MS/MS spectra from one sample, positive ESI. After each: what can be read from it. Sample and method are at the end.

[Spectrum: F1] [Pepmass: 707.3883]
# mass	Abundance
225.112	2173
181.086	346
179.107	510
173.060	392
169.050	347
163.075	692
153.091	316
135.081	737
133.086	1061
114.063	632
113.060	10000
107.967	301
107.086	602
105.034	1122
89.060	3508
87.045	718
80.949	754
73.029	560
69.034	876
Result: Low-mass fragments fit 135.081 C9H11O+, 113.060 C6H9O2+, 107.086 C8H11+, 89.060 C4H9O2+, 87.045 C4H7O2+, 73.029 C3H5O2+, 69.034 C4H5O+. Commonly read as 89.060 (polyethylene glycol unit), though other structures fit. Eluted at 13.8 min.

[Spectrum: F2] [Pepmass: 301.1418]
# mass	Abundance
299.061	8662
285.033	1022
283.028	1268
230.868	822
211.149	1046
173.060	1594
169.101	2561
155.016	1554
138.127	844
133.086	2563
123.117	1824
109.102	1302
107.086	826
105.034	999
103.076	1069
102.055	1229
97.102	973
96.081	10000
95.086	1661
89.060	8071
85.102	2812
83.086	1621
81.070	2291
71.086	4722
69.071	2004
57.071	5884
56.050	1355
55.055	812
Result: Low-mass fragments fit 123.117 C9H15+, 109.102 C8H13+, 107.086 C8H11+, 103.076 C5H11O2+, 102.055 C4H8NO2+, 97.102 C7H13+, 96.081 C6H10N+, 95.086 C7H11+, 89.060 C4H9O2+, 85.102 C6H13+, 83.086 C6H11+, 81.070 C6H9+, 71.086 C5H11+, 69.071 C5H9+, 57.071 C4H9+. Commonly read as 89.060 (polyethylene glycol unit), though other structures fit. Eluted at 13.8 min.

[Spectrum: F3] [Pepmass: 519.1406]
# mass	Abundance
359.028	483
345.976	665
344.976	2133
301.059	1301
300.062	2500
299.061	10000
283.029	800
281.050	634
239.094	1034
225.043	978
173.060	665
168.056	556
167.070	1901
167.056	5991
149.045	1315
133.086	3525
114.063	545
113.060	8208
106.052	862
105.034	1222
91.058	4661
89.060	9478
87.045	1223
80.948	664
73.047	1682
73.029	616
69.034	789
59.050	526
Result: Likely metal adduct ion. Eluted at 13.8 min.

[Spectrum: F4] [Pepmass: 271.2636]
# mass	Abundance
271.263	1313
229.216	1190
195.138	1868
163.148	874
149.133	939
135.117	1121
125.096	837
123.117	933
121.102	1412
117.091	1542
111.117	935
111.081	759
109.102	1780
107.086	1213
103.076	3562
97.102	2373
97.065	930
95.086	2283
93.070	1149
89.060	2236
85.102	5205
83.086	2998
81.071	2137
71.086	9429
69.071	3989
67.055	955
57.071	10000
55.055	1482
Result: Low-mass fragments fit 117.091 C6H13O2+, 111.117 C8H15+, 103.076 C5H11O2+, 97.102 C7H13+, 89.060 C4H9O2+, 85.102 C6H13+, 83.086 C6H11+, 71.086 C5H11+, 69.071 C5H9+, 67.055 C5H7+. Commonly read as 89.060 (polyethylene glycol unit), though other structures fit. Eluted at 13.8 min.

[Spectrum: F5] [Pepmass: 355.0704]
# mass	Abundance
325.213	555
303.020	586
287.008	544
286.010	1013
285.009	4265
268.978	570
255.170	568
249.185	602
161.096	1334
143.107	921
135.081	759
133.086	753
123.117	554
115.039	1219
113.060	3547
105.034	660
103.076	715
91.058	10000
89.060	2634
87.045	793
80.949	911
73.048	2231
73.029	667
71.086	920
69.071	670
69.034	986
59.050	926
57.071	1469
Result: Low-mass fragments fit 135.081 C9H11O+, 123.117 C9H15+, 115.039 C5H7O3+, 113.060 C6H9O2+, 103.076 C5H11O2+, 89.060 C4H9O2+, 87.045 C4H7O2+, 73.029 C3H5O2+, 71.086 C5H11+, 69.071 C5H9+, 69.034 C4H5O+, 59.050 C3H7O+. Commonly read as 89.060 (polyethylene glycol unit), though other structures fit. Eluted at 13.9 min.

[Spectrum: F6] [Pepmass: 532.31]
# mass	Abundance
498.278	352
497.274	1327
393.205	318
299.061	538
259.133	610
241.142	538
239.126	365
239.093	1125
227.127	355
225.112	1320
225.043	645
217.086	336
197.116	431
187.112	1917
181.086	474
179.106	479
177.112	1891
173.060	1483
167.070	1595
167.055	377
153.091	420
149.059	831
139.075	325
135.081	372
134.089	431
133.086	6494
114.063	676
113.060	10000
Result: Low-mass fragments fit 113.060 C6H9O2+. Eluted at 13.9 min.

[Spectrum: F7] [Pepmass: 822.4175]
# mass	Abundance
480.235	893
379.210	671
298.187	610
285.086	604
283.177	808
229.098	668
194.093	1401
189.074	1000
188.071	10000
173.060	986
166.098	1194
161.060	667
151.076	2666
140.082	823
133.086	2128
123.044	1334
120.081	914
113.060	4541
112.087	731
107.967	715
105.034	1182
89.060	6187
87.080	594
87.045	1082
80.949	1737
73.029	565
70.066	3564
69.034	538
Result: Low-mass fragments fit 166.098 C8H12N3O+, 140.082 C6H10N3O+, 123.044 C7H7O2+, 120.081 C8H10N+, 113.060 C6H9O2+, 112.087 C5H10N3+, 89.060 C4H9O2+, 87.045 C4H7O2+, 73.029 C3H5O2+, 70.066 C4H8N+, 69.034 C4H5O+. Commonly read as 89.060 (polyethylene glycol unit), 70.066 (proline immonium), though other structures fit. Eluted at 13.9 min.

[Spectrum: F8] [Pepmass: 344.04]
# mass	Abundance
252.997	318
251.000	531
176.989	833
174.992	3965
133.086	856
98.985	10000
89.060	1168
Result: Low-mass fragments fit 89.060 C4H9O2+. Eluted at 13.9 min.

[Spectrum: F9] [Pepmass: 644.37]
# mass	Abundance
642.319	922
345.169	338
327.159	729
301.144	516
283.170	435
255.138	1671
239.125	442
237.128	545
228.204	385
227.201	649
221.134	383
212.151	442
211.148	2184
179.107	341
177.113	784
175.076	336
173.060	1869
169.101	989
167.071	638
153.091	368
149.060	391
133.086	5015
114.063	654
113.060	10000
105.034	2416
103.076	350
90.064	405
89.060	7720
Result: Low-mass fragments fit 113.060 C6H9O2+, 89.060 C4H9O2+. Commonly read as 89.060 (polyethylene glycol unit), though other structures fit. Eluted at 13.9 min.

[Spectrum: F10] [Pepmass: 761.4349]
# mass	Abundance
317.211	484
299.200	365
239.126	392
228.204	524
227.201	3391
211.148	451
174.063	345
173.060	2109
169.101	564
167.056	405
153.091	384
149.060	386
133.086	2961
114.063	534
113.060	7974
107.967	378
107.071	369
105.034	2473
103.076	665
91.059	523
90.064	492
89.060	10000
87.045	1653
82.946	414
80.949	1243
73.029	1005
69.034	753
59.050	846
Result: Low-mass fragments fit 113.060 C6H9O2+, 103.076 C5H11O2+, 89.060 C4H9O2+, 87.045 C4H7O2+, 73.029 C3H5O2+, 69.034 C4H5O+. Commonly read as 89.060 (polyethylene glycol unit), though other structures fit. Eluted at 13.9 min.

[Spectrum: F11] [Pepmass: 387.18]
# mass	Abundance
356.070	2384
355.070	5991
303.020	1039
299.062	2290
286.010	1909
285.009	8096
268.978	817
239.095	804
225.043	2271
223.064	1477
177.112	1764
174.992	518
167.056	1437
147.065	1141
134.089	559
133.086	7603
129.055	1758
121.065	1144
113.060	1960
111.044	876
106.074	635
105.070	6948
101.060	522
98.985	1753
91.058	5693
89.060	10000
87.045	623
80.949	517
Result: Low-mass fragments fit 129.055 C6H9O3+, 121.065 C8H9O+, 113.060 C6H9O2+, 111.044 C6H7O2+, 105.070 C8H9+, 101.060 C5H9O2+, 89.060 C4H9O2+, 87.045 C4H7O2+. Commonly read as 89.060 (polyethylene glycol unit), though other structures fit. Eluted at 13.9 min.

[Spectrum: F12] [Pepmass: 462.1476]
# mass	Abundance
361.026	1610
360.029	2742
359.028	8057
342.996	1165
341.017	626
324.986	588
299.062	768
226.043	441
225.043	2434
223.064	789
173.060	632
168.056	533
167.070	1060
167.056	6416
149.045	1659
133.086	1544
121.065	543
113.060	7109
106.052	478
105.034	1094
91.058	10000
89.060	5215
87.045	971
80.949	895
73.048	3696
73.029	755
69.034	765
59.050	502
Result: Likely siloxane background ion. Eluted at 13.9 min.

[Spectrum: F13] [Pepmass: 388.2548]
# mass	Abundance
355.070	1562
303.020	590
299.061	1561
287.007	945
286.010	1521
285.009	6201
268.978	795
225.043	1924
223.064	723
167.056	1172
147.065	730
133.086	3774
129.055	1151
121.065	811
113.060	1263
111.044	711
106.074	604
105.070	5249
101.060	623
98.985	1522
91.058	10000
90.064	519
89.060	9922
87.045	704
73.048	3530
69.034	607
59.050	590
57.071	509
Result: Low-mass fragments fit 129.055 C6H9O3+, 121.065 C8H9O+, 113.060 C6H9O2+, 111.044 C6H7O2+, 105.070 C8H9+, 101.060 C5H9O2+, 89.060 C4H9O2+, 87.045 C4H7O2+, 69.034 C4H5O+, 59.050 C3H7O+. Commonly read as 89.060 (polyethylene glycol unit), though other structures fit. Eluted at 13.9 min.

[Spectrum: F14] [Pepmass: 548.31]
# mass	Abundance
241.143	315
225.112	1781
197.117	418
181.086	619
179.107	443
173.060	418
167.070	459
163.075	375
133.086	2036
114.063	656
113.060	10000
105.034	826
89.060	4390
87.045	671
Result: Low-mass fragments fit 113.060 C6H9O2+, 89.060 C4H9O2+, 87.045 C4H7O2+. Commonly read as 89.060 (polyethylene glycol unit), though other structures fit. Eluted at 13.9 min.

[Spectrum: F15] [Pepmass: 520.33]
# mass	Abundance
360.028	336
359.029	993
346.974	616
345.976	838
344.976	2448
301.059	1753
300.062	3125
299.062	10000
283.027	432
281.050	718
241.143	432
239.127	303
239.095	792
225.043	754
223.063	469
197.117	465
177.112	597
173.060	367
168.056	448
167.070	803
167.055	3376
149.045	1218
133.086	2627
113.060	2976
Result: Likely siloxane background ion. Eluted at 13.9 min.

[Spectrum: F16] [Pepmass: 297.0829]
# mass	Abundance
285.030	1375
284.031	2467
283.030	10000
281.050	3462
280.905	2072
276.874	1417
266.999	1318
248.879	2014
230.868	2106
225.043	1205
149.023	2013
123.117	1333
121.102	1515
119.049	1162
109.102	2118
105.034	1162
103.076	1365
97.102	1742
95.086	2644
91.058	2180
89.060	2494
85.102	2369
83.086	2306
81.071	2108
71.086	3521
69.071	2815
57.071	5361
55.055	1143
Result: Low-mass fragments fit 103.076 C5H11O2+, 95.086 C7H11+, 89.060 C4H9O2+, 85.102 C6H13+, 83.086 C6H11+, 81.071 C6H9+, 71.086 C5H11+, 69.071 C5H9+. Commonly read as 89.060 (polyethylene glycol unit), though other structures fit. Eluted at 14.0 min.

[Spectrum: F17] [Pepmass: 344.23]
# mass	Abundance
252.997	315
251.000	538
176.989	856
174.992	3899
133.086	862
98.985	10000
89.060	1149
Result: Low-mass fragments fit 89.060 C4H9O2+. Eluted at 14.0 min.

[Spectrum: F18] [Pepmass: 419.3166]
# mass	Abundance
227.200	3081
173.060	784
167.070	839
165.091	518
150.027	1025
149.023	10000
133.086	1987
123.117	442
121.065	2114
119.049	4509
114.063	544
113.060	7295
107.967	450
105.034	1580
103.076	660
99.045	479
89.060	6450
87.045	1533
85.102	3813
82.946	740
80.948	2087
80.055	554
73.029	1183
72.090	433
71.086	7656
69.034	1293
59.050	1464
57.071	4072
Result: Low-mass fragments fit 121.065 C8H9O+, 113.060 C6H9O2+, 103.076 C5H11O2+, 89.060 C4H9O2+, 87.045 C4H7O2+, 85.102 C6H13+, 73.029 C3H5O2+, 71.086 C5H11+, 69.034 C4H5O+, 59.050 C3H7O+. Commonly read as 89.060 (polyethylene glycol unit), though other structures fit. Eluted at 14.0 min.

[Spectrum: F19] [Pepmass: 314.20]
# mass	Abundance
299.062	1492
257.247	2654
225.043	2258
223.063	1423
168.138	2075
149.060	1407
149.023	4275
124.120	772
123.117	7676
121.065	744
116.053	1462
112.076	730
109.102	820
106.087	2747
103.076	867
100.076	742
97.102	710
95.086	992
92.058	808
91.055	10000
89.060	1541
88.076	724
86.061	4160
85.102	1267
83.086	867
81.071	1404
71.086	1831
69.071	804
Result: Low-mass fragments fit 123.117 C9H15+, 121.065 C8H9O+, 112.076 C6H10NO+, 109.102 C8H13+, 106.087 C4H12NO2+, 103.076 C5H11O2+, 100.076 C5H10NO+, 97.102 C7H13+, 95.086 C7H11+, 91.055 C7H7+, 89.060 C4H9O2+, 88.076 C4H10NO+, 86.061 C4H8NO+, 85.102 C6H13+, 83.086 C6H11+, 81.071 C6H9+, 71.086 C5H11+, 69.071 C5H9+. Commonly read as 91.055 (benzyl or tropylium), 89.060 (polyethylene glycol unit), though other structures fit. Eluted at 14.0 min.

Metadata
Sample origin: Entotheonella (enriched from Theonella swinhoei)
MS platform: Q Exactive
Dataset: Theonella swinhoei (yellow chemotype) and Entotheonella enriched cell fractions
